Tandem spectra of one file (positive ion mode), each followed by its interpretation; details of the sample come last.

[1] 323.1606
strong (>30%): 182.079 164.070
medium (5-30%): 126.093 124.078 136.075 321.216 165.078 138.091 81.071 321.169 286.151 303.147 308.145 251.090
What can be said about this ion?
Best ion formula, uncertain: C16H23N2O5+. This scan alone may not settle the call. Some main peaks are unassigned, so the spectrum may be mixed. tR 2.8 min.

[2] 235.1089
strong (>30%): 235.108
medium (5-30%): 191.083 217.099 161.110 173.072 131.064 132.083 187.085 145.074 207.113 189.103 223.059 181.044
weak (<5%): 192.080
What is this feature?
Precursor loses H2O to 217.099, CH2O2 to 189.103. Peaks explained: 217.099 C12H13N2O2+, 191.083 C10H11N2O2+. C12H15N2O3+; most likely C12H14N2O3 as [M+H]+. No structure assigned. (p = 0.79). tR 2.8 min.

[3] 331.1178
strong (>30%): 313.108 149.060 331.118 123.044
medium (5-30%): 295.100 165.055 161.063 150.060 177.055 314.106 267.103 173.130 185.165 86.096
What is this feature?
Precursor loses H2O to 313.108, CH2O2 + H2O to 267.103. Peaks explained: 313.108 C18H17O5+, 149.060 C9H9O2+. C18H19O6+; most likely C18H18O6 as [M+H]+. No structure assigned. (p = 0.80). tR 2.8 min.

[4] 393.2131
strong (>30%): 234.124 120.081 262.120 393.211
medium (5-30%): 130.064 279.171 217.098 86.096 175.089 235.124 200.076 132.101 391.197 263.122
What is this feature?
C19H29N4O5+; most likely C19H28N4O5 as [M+H]+. No structure assigned. Likely class: Polypeptides. (p = 0.95). tR 2.8 min.
Ranked candidates for C19H28N4O5 [M+H]+: Asn-Phe-Leu, CC(C)CC(NC(=O)C(Cc1ccccc1)NC(=O)C(N)CC(N)=O)C(=O)O: 0.19; Asn-Phe-Ile, CCC(C)C(NC(=O)C(Cc1ccccc1)NC(=O)C(N)CC(N)=O)C(=O)O: 0.03; other: 0.78

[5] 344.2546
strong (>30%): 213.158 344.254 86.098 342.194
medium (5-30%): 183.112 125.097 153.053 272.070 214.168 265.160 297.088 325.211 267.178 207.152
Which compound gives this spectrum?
Ion formula C17H34N3O4+; adduct and structure open. This scan alone may not settle the call. tR 2.8 min.

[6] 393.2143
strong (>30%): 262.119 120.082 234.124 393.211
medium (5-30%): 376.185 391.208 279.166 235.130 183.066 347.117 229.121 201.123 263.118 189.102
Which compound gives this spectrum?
C19H29N4O5+; most likely C19H28N4O5 as [M+H]+. No structure assigned. Likely class: Polypeptides. (p = 0.94). tR 2.8 min.
Ranked candidates for C19H28N4O5 [M+H]+: Asn-Phe-Leu, CC(C)CC(NC(=O)C(Cc1ccccc1)NC(=O)C(N)CC(N)=O)C(=O)O: 0.19; Asn-Phe-Ile, CCC(C)C(NC(=O)C(Cc1ccccc1)NC(=O)C(N)CC(N)=O)C(=O)O: 0.03; other: 0.78

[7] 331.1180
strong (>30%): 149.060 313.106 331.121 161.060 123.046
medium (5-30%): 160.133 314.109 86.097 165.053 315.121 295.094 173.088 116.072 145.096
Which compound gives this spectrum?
Precursor loses H2O to 313.106. By mass alone: 116.072 C5H10NO2+, 86.097 C5H12N+. tR 2.8 min.

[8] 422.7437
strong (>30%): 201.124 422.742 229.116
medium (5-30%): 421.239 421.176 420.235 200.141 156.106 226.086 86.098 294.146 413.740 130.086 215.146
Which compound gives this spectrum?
By mass alone: 86.098 C5H12N+. tR 2.9 min.

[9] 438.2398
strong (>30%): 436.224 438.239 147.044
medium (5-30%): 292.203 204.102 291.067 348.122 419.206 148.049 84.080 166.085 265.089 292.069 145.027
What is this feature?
Ion formula C25H32N3O4+; adduct and structure open. This scan alone may not settle the call. tR 2.9 min.

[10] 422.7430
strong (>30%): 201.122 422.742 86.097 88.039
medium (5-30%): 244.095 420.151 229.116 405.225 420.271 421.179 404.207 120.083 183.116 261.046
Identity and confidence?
By mass alone: 88.039 C3H6NO2+, 86.097 C5H12N+. tR 2.9 min.

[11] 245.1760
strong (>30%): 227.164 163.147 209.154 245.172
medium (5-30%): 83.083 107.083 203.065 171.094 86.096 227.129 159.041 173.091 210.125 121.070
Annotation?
Precursor loses 2 H2O to 209.154. By mass alone: 86.096 C5H12N+. tR 2.9 min.

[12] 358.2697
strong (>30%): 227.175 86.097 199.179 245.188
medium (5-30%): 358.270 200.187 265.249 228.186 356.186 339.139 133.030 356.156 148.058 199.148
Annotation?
Ion formula C18H36N3O4+; adduct and structure open. This scan alone may not settle the call. (p = 0.94). tR 3.0 min.
Ranked candidates for C18H35N3O4 [M+H]+: Leu-leu-leu, CC(C)CC(N)C(=O)NC(CC(C)C)C(=O)NC(CC(C)C)C(=O)O: 0.15; Ile-Ile-Ile, CCC(C)C(N)C(=O)NC(C(=O)NC(C(=O)O)C(C)CC)C(C)CC: 0.09; Leu-Ile-Ile, CCC(C)C(NC(=O)C(NC(=O)C(N)CC(C)C)C(C)CC)C(=O)O: 0.05; Leu-Leu-Ile, CCC(C)C(NC(=O)C(CC(C)C)NC(=O)C(N)CC(C)C)C(=O)O: 0.05; Leu-Ile-Leu, CCC(C)C(NC(=O)C(N)CC(C)C)C(=O)NC(CC(C)C)C(=O)O: 0.04; other: 0.62

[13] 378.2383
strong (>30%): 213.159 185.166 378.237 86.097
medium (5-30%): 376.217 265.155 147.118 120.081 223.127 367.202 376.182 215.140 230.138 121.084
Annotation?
C20H32N3O4+; most likely C20H31N3O4 as [M+H]+. No structure assigned. This scan alone may not settle the call. (p = 0.76). tR 3.0 min.
Ranked candidates for C20H31N3O4 [M+H]+: Leu-Val-Phe, CC(C)CC(N)C(=O)NC(C(=O)NC(Cc1ccccc1)C(=O)O)C(C)C: 0.05; Val-Ile-Phe, CCC(C)C(NC(=O)C(N)C(C)C)C(=O)NC(Cc1ccccc1)C(=O)O: 0.05; Ile-Val-Phe, CCC(C)C(N)C(=O)NC(C(=O)NC(Cc1ccccc1)C(=O)O)C(C)C: 0.04; other: 0.86

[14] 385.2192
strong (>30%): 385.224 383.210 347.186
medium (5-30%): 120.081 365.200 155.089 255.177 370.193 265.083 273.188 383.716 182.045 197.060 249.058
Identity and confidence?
By mass alone: 120.081 C8H10N+. tR 3.0 min.

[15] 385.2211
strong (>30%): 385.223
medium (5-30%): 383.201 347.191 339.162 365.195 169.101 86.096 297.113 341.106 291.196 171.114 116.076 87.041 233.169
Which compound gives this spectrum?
By mass alone: 86.096 C5H12N+. tR 3.0 min.

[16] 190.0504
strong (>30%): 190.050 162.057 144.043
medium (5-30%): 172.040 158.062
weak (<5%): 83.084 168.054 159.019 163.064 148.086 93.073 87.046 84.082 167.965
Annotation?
Precursor loses H2O to 172.040, CO to 162.057. Tentatively Kynurenic acid, O=C(O)c1cc(=O)c2ccccc2[nH]1 (C10H7NO3, [M+H]+). This scan alone may not settle the call. (p = 0.54). tR 3.0 min.
Ranked candidates for C10H7NO3 [M+H]+: Kynurenic acid, O=C(O)c1cc(=O)c2ccccc2[nH]1: 0.54; 8-hydroxy-2-quinolinecarboxylic acid, O=C(O)c1ccc2cccc(O)c2n1: 0.10; other: 0.36

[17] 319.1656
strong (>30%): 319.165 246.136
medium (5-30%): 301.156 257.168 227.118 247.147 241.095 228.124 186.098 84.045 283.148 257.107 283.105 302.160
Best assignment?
Precursor loses H2O to 301.156. Best ion formula, uncertain: C17H23N2O4+. (p = 0.67). tR 3.0 min.
Ranked candidates for C17H22N2O4 [M+H]+: CCc1c(Cc2[nH]c(C(=O)O)c(C)c2CC)[nH]c(C(=O)O)c1C: 0.15; other: 0.85

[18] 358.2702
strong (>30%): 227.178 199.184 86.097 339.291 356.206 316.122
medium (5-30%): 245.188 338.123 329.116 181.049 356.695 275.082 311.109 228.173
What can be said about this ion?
Ion formula C18H36N3O4+; adduct and structure open. This scan alone may not settle the call. Some main peaks are unassigned, so the spectrum may be mixed. tR 3.1 min.

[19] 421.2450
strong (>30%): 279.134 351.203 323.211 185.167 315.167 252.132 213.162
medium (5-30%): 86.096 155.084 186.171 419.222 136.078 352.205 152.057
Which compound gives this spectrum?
Best ion formula, uncertain: C21H33N4O5+. Another ion of the same compound would help confirm this. (p = 0.74). tR 3.1 min.

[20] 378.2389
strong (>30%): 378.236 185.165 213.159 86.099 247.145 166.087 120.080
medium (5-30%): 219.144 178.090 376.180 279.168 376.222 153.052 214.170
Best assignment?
Best ion formula, uncertain: C20H32N3O4+. tR 3.1 min.

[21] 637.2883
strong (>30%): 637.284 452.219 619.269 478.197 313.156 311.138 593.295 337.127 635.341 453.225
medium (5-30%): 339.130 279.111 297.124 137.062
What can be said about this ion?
Precursor loses CO2 to 593.295. C33H41N4O9+; most likely C33H40N4O9 as [M+H]+. No structure assigned. This scan alone may not settle the call. (p = 0.87). tR 3.1 min.

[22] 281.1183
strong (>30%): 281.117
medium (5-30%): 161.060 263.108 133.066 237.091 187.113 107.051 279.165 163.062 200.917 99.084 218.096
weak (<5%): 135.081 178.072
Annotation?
Precursor loses H2O to 263.108. tR 3.1 min.

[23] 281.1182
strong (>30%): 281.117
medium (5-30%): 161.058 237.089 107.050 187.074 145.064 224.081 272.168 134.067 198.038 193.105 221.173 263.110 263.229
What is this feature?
Unknown. tR 3.2 min.

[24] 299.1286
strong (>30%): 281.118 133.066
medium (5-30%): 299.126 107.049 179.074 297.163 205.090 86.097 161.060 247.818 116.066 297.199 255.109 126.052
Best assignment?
Precursor loses H2O to 281.118. By mass alone: 86.097 C5H12N+. tR 3.2 min.

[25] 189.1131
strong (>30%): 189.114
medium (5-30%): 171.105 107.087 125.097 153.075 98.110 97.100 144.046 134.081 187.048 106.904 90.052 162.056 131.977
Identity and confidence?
Precursor loses CH2O2 + H2O to 125.097. Fragments: 125.097 C8H13O+, 107.087 C8H11+, 97.100 C7H13+. C9H17O4+; most likely C9H16O4 as [M+H]+. No structure assigned. tR 3.2 min.

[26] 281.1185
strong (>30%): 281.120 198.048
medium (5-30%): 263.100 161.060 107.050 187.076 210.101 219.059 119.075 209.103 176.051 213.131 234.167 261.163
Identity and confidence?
Best ion formula, uncertain: C18H17O3+. This scan alone may not settle the call. tR 3.2 min.

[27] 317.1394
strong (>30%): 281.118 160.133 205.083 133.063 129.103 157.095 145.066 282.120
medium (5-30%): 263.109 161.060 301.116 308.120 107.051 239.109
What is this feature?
Precursor loses 2 H2O to 281.118, 3 H2O to 263.109. tR 3.2 min.

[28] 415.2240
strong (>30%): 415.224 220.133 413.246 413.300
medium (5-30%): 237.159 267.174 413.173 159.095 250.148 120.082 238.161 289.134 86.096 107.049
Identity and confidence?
C23H31N2O5+; most likely C23H30N2O5 as [M+H]+. No structure assigned. Likely class: Phenols. This scan alone may not settle the call. (p = 0.86). tR 3.2 min.
Ranked candidates for C23H30N2O5 [M+H]+: COc1cc(CCC(=O)NCCCCNC(=O)CCc2ccc(O)cc2)ccc1O (in silico): 0.15; other: 0.85

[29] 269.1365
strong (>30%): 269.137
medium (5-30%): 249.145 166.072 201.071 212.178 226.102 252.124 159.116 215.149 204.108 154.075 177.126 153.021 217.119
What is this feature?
Ion formula C12H22NaO5+; adduct and structure open. Another ion of the same compound would help confirm this. tR 3.3 min.

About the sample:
Organism or sample type: Mus musculus
MS platform: maXis
Study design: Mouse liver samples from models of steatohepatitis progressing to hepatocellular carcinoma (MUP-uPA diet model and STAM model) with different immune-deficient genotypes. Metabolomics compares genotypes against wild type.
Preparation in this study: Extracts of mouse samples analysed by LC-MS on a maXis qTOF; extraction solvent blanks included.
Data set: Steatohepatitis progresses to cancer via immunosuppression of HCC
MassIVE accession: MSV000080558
